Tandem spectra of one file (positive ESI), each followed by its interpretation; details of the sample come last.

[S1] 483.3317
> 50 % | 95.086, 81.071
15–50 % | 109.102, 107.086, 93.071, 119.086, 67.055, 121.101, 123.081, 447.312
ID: Tentative composition C27H47O7+. Collision energy 27.5.
Fragment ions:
447.312 C27H43O5+ (2 H2O lost)
123.081 C8H11O+
121.101 C9H13+
119.086 C9H11+
109.102 C8H13+
107.086 C8H11+
95.086 C7H11+
93.071 C7H9+
81.071 C6H9+
67.055 C5H7+

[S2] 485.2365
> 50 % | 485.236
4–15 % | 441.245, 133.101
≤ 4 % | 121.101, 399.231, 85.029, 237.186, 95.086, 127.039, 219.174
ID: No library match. No confident formula. By mass alone: 133.101 C10H13+, 127.039 C6H7O3+, 121.101 C9H13+, 95.086 C7H11+, 85.029 C4H5O2+. Collision energy 27.5.

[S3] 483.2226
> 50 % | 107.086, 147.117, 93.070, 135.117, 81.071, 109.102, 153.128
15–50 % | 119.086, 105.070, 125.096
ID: Tentative composition C24H35O10+. Collision energy 27.5.
Fragment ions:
153.128 C10H17O+
147.117 C11H15+
135.117 C10H15+
125.096 C8H13O+
119.086 C9H11+
109.102 C8H13+
107.086 C8H11+
105.070 C8H9+
93.070 C7H9+
81.071 C6H9+

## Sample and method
Species named by the depositors: Nephrolepis auriculata
Instrument: Q Exactive
Title: Reference metabolome of Nephrolepis auriculata, several tissues, redundant spectra removed
